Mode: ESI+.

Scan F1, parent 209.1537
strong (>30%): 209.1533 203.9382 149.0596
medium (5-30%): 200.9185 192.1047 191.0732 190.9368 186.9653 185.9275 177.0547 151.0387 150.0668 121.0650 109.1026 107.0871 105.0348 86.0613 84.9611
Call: Small ions: 121.0650 C8H9O+. Retention time: 97 s.

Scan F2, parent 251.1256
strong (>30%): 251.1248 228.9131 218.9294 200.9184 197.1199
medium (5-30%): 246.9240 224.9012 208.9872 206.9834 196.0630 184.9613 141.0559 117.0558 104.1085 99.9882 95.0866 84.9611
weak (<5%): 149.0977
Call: Best ion formula, uncertain: C12H20NaO4+. A better scan would help confirm this. Some main peaks are unassigned, so the spectrum may be mixed. Retention time: 99 s.

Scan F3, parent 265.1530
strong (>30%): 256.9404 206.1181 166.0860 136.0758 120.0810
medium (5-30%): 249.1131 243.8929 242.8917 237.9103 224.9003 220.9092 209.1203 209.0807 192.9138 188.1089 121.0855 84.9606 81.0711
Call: Ion C14H21N2O3+, likely [M+H]+ of C14H20N2O3; structure open. Class: Carboxylic acids and derivatives. A better scan would help confirm this. (p = 0.85). Retention time: 96 s.
Peaks:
120.0810 C8H10N+
136.0758 C8H10NO+
166.0860 C9H12NO2+
206.1181 C12H16NO2+
Ranked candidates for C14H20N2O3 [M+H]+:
Phenylalanylvaline, CC(C)C(NC(=O)C(N)Cc1ccccc1)C(=O)O, p=0.07
CC(C)C(NC(=O)CNCc1ccccc1)C(=O)O, p=0.04
none of these, p=0.89

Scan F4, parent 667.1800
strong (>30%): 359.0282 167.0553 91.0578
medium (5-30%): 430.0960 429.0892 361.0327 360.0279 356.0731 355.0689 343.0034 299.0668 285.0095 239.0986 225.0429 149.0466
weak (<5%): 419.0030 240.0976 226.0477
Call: Reads as siloxane background ion. (p = 0.95). Retention time: 98 s.

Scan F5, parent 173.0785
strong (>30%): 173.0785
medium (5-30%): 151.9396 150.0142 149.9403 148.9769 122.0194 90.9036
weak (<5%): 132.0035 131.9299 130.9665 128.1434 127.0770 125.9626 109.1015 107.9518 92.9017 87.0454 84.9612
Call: Best ion formula, uncertain: C6H14NaO4+. The call may need more than this one scan. Retention time: 97 s.

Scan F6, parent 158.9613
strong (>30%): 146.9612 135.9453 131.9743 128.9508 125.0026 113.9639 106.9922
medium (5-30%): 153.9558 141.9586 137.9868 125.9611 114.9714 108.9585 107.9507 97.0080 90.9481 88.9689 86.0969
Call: Reads as inorganic or metal-containing ion. (p = 0.80). Retention time: 99 s.

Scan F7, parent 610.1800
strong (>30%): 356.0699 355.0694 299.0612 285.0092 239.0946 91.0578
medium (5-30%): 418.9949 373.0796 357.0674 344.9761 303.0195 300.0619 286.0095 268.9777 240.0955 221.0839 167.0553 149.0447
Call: Reads as siloxane background ion. (p = 0.95). Retention time: 98 s.

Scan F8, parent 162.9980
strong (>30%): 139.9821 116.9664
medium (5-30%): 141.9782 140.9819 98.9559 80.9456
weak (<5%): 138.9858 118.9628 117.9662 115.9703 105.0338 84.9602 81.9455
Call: Reads as inorganic or metal-containing ion. (p = 0.80). Retention time: 98 s.

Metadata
Source given for the study: Homo sapiens
MS platform: Q Exactive
Preparation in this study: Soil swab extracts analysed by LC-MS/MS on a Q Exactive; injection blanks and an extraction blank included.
Time: 2 days since placement
Setting: pine forest
Treatment: corpse decomposition
Material: soil beneath corpse left hip
Health: pre rupture
Title: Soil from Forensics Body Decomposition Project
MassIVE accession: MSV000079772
